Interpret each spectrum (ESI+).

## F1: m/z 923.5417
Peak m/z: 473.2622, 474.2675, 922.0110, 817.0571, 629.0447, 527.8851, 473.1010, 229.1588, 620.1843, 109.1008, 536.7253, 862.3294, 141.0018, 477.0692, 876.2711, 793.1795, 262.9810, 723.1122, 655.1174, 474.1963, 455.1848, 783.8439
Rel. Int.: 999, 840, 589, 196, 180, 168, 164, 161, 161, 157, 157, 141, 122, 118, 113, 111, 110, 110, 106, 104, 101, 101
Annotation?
Tentative composition C44H86NaO14P2+. This ion alone may not settle the call. Elutes at 408 s.

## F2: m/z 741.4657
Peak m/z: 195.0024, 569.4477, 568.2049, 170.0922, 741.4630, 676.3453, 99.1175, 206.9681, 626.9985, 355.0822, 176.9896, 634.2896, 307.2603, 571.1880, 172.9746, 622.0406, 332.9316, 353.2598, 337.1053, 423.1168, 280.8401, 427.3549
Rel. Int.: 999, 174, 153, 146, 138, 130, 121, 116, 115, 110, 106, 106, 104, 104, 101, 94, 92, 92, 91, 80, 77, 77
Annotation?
Tentative composition C38H71NaO10P+. Elutes at 439 s.
Annotated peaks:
  99.1175: C7H15+
  195.0024: C3H9NaO6P+
  307.2603: C18H36NaO2+
  741.4630: C38H71NaO10P+ (precursor)

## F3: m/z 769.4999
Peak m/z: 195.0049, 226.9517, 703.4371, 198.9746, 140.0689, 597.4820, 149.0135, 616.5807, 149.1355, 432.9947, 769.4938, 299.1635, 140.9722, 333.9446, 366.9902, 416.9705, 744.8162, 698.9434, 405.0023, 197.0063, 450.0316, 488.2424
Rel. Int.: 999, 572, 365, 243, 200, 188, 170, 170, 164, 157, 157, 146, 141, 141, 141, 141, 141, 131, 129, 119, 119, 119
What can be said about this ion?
Tentative composition C40H75NaO10P+. The call may need more than this one scan. Much of the strong signal is not assigned to this ion. Elutes at 682 s.

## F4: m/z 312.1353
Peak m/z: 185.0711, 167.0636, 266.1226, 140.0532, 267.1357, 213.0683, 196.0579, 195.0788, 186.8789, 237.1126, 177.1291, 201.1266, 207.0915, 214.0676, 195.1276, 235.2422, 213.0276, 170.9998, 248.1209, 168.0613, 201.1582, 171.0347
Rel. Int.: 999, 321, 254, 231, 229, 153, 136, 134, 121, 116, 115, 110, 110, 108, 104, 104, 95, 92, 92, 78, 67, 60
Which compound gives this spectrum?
Tentative composition C17H18N3O3+. The call may need more than this one scan. Confidence 0.64. Elutes at 309 s.
Annotated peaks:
  185.0711: C11H9N2O+
  201.1266: C14H17O+
  207.0915: C14H11N2+

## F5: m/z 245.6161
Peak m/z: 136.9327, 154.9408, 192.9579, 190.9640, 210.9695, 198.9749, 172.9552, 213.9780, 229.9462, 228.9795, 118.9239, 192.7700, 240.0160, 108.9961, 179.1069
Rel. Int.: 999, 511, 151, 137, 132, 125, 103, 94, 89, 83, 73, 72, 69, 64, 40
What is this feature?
Likely inorganic or metal-containing ion. Confidence 0.80. Elutes at 337 s.

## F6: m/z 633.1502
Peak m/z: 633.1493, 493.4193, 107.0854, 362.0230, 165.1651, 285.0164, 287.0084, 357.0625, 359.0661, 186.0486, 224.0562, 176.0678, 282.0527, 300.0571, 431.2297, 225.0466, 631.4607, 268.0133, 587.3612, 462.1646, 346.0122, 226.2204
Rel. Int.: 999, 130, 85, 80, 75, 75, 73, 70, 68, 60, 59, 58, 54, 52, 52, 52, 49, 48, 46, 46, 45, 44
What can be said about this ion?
Low-mass fragments fit 165.1651 C12H21+, 107.0854 C8H11+. Elutes at 495 s.

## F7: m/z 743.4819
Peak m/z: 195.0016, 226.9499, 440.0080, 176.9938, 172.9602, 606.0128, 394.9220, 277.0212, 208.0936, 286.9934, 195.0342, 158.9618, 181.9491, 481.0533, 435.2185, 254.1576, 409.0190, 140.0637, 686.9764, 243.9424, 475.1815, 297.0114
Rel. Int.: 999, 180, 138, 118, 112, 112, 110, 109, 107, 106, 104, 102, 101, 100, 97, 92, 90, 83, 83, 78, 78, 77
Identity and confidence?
Tentative composition C38H73NaO10P+. Elutes at 663 s.
Annotated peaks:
  172.9602: C3H3NaO5P+
  195.0016: C3H9NaO6P+

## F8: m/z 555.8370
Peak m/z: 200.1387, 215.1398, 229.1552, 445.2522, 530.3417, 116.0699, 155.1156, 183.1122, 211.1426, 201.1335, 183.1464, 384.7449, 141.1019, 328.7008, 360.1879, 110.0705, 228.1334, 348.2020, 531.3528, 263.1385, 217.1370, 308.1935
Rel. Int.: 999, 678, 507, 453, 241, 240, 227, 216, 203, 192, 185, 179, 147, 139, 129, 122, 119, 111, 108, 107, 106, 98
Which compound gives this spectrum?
Low-mass fragments fit 116.0699 C5H10NO2+. Elutes at 233 s.

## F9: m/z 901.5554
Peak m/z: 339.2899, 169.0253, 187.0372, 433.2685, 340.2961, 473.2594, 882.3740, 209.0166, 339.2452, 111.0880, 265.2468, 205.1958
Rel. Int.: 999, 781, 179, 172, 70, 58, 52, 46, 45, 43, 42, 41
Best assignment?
Tentative composition C44H87O14P2+. This ion alone may not settle the call. Confidence 0.73. Elutes at 403 s.
Annotated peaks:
  169.0253: C4H10O5P+
  187.0372: C4H12O6P+
  205.1958: C15H25+
  339.2899: C21H39O3+

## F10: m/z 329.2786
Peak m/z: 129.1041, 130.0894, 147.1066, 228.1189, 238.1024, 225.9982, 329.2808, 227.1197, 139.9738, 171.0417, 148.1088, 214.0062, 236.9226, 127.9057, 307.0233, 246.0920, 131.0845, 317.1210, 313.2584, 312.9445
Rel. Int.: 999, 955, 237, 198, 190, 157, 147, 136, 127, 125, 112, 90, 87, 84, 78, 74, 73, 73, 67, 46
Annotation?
Tentative composition C18H37N2O3+. Much of the strong signal is not assigned to this ion. Elutes at 283 s.

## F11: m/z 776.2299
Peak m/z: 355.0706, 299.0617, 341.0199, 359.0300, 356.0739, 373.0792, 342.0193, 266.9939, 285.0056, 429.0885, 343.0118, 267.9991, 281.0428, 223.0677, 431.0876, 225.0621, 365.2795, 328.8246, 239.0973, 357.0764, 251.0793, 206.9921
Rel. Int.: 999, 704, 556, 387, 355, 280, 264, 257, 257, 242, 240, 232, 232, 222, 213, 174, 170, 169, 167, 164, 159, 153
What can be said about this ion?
Likely siloxane background ion. A better scan would help confirm this. Confidence 0.93. Elutes at 546 s.

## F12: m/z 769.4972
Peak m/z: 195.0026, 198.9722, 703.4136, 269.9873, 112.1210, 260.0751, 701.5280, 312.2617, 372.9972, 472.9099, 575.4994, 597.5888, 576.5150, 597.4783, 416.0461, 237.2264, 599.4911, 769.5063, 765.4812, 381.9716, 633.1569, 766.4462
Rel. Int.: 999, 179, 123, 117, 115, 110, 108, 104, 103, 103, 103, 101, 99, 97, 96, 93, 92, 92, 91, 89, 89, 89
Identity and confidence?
Ion C40H75NaO10P+, likely [M+Na]+ of C40H75O10P; structure open. Likely class: Glycerophospholipids. Confidence 0.75. Elutes at 648 s.
Annotated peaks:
  195.0026: C3H9NaO6P+
  769.5063: C40H75NaO10P+ (precursor)

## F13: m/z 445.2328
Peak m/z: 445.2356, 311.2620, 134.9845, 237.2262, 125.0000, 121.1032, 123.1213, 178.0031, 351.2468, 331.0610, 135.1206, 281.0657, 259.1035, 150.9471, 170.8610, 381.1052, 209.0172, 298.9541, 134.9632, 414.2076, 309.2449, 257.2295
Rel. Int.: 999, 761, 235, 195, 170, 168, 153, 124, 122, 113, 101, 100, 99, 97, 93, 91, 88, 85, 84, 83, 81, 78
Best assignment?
Composition C20H39NaO7P+; not identified further. This ion alone may not settle the call. Much of the strong signal is not assigned to this ion. Elutes at 364 s.

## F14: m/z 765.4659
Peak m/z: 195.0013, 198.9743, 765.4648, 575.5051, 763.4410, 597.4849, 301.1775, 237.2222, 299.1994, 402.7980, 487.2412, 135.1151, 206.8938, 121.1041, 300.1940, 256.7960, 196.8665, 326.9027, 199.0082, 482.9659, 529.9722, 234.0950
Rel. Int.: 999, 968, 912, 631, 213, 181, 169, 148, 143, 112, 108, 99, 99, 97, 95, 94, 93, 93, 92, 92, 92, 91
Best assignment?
Ion C40H71NaO10P+, likely [M+Na]+ of C40H71O10P; structure open. Confidence 0.75. Elutes at 730 s.
Annotated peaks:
  237.2222: C16H29O+
  487.2412: C22H41NaO8P+
  765.4648: C40H71NaO10P+ (precursor)

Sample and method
Organism: Vibrio mediterranei and Vibrio coralliilyticus
MS platform: maXis
Method: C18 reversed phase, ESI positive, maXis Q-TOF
Material: bacterial culture
Setting: 20 °C
Treatment: coculture
Data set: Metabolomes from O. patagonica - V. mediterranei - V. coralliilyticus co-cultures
